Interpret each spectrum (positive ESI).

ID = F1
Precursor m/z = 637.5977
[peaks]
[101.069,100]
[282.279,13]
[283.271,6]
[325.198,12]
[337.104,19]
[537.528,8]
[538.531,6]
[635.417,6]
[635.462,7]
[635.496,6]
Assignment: Likely inorganic or metal-containing ion. This scan alone may not settle the call. RT = 629 s

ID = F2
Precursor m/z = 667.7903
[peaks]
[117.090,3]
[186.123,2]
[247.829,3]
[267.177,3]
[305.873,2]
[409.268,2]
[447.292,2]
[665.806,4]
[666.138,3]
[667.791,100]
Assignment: Likely inorganic or metal-containing ion. This scan alone may not settle the call. RT = 604 s

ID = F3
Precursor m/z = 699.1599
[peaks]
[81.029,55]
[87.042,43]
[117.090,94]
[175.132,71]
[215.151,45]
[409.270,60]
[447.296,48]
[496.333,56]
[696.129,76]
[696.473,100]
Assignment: Fragments with one fitting formula: 117.090 C6H13O2+. RT = 631 s

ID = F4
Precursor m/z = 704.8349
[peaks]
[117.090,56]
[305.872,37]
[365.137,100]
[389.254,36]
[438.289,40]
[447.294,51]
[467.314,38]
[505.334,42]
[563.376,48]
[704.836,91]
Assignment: Fragments with one fitting formula: 117.090 C6H13O2+. RT = 632 s

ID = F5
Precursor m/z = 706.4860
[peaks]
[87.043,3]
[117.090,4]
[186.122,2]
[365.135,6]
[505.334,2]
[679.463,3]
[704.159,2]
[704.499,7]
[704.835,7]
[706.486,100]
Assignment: Fragments with one fitting formula: 87.043 C4H7O2+. RT = 633 s

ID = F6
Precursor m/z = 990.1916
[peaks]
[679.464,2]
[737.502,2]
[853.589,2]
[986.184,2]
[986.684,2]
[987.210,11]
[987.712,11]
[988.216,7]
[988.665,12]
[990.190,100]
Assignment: No confident match or formula. RT = 603 s

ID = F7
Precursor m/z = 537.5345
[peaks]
[281.295,19]
[282.278,100] <C18H36NO+>
[283.281,20]
[299.304,25] <C18H39N2O+>
[300.307,4]
[537.534,85] <precursor>
Assignment: Tentatively N-[2-(hexadecanoylamino)ethyl]hexadecanamide, CCCCCCCCCCCCCCCC(=O)NCCNC(=O)CCCCCCCCCCCCCCC or a related isomer (C34H68N2O2, [M+H]+). Class: Fatty Acyls. RT = 629 s.
Possible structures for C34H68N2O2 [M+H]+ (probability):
N-[2-(hexadecanoylamino)ethyl]hexadecanamide, CCCCCCCCCCCCCCCC(=O)NCCNC(=O)CCCCCCCCCCCCCCC: 68%
not listed: 32%

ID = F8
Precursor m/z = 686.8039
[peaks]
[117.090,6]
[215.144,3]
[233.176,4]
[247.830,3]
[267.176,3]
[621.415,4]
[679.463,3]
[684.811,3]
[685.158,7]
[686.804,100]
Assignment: Fragments with one fitting formula: 117.090 C6H13O2+. RT = 613 s

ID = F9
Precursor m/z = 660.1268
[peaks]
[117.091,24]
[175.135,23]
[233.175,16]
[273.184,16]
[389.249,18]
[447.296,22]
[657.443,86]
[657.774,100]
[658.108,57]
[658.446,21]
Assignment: Fragments with one fitting formula: 117.091 C6H13O2+. RT = 598 s

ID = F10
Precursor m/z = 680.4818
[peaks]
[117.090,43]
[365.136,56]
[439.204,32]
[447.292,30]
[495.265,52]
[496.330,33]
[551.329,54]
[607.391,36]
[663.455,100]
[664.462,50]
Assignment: Ion formula probably C42H67NO4P+. This scan alone may not settle the call. RT = 619 s

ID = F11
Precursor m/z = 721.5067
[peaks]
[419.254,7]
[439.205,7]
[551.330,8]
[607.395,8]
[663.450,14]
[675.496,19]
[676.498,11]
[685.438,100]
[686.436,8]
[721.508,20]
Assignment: Ion formula probably C44H70N2O4P+. This ion alone may not settle the call. Much of the strong signal is not assigned to this ion. RT = 617 s

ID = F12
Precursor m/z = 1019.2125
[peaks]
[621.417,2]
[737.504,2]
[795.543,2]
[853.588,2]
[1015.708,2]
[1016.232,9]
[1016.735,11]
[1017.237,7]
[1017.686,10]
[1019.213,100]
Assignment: Unassigned. RT = 620 s

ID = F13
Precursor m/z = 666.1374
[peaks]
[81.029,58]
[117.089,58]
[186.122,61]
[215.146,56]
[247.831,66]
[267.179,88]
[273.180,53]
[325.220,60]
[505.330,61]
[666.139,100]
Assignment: Likely inorganic or metal-containing ion. This scan alone may not settle the call. RT = 597 s

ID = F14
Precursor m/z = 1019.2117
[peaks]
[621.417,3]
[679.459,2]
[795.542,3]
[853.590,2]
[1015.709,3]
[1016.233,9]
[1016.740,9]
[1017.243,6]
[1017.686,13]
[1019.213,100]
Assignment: Not annotated. RT = 619 s

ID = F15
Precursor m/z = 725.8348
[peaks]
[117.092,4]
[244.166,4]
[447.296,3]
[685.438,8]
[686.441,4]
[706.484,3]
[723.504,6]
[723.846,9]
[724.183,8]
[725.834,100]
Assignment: No annotation. RT = 649 s

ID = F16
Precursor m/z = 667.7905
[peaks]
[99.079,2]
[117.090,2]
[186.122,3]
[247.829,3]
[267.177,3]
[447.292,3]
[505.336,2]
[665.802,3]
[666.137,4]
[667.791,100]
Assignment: Likely inorganic or metal-containing ion. This scan alone may not settle the call. RT = 602 s

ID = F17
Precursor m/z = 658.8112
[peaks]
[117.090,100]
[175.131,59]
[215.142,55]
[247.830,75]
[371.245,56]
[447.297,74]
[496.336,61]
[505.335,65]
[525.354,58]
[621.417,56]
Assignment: Fragments with one fitting formula: 117.090 C6H13O2+. RT = 600 s

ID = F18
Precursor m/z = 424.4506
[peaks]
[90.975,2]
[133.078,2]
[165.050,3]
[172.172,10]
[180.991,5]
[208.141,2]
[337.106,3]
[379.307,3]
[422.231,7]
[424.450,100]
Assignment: Ion formula probably C28H58NO+. This scan alone may not settle the call. RT = 598 s

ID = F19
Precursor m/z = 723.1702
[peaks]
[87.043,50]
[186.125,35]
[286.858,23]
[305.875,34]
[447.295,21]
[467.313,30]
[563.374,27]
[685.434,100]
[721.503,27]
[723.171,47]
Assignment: Fragments with one fitting formula: 87.043 C4H7O2+. RT = 648 s

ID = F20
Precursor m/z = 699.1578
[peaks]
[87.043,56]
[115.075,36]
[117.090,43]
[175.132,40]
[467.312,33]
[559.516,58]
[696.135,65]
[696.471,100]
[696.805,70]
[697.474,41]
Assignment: Fragments with one fitting formula: 117.090 C6H13O2+, 115.075 C6H11O2+, 87.043 C4H7O2+. RT = 631 s

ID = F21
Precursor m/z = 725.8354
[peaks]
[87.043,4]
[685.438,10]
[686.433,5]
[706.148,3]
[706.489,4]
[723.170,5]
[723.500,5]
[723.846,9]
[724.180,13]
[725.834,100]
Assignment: Fragments with one fitting formula: 87.043 C4H7O2+. RT = 648 s

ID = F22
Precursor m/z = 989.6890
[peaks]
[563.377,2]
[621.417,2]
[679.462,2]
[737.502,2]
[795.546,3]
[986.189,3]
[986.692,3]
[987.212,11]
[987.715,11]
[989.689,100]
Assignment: Unknown. RT = 604 s

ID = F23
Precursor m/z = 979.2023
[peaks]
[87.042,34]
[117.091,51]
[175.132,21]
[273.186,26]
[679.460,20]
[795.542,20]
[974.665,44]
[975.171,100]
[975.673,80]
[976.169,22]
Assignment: Fragments with one fitting formula: 117.091 C6H13O2+. RT = 600 s

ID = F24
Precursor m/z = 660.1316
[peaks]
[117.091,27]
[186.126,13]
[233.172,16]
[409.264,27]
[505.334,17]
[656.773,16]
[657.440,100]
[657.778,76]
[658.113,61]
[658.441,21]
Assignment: Fragments with one fitting formula: 117.091 C6H13O2+. RT = 597 s

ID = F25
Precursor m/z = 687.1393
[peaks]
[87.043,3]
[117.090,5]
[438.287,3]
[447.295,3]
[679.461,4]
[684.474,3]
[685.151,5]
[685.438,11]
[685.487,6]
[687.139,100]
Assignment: Fragments with one fitting formula: 87.043 C4H7O2+. RT = 614 s

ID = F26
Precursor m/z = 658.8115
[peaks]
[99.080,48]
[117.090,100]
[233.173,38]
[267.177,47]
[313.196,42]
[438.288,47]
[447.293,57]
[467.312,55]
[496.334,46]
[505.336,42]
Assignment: Fragments with one fitting formula: 117.090 C6H13O2+, 99.080 C6H11O+. RT = 602 s

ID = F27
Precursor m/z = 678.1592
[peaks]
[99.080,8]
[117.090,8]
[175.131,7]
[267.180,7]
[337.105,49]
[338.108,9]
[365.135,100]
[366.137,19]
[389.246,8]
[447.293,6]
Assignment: Fragments with one fitting formula: 117.090 C6H13O2+, 99.080 C6H11O+. RT = 615 s

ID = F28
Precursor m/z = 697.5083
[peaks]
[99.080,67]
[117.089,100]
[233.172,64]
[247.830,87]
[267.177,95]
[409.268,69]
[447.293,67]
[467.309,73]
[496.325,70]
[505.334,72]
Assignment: Fragments with one fitting formula: 99.080 C6H11O+. RT = 638 s

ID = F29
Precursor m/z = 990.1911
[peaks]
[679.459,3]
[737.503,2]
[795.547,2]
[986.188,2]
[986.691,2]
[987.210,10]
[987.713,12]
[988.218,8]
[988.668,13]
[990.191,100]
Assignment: Not annotated. RT = 602 s

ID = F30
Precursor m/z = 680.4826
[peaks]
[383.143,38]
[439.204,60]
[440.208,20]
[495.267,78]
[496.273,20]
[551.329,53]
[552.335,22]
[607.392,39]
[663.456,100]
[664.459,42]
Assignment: Ion formula probably C42H67NO4P+. This scan alone may not settle the call. RT = 618 s

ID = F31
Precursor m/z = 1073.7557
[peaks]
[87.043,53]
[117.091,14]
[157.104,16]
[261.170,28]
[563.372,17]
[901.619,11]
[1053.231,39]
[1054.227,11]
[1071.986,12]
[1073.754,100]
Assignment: Fragments with one fitting formula: 117.091 C6H13O2+, 87.043 C4H7O2+. RT = 646 s

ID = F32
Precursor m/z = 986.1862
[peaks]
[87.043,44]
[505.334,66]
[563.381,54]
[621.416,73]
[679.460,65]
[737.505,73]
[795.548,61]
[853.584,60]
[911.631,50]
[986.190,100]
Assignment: Fragments with one fitting formula: 87.043 C4H7O2+. RT = 604 s

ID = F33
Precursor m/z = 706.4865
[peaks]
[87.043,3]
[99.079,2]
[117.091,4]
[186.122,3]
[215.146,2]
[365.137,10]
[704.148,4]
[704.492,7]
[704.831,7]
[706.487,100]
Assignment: Fragments with one fitting formula: 117.091 C6H13O2+, 99.079 C6H11O+, 87.043 C4H7O2+. RT = 631 s

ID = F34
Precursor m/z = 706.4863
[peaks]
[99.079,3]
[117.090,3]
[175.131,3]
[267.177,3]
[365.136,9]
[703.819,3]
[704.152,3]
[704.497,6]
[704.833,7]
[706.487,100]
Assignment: Fragments with one fitting formula: 117.090 C6H13O2+. RT = 632 s

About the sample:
Source: Homo sapiens
Mass spectrometer: maXis
Material: feces
Study: Danone fermentation study
Keywords: fecal, fermentation, fermented foods
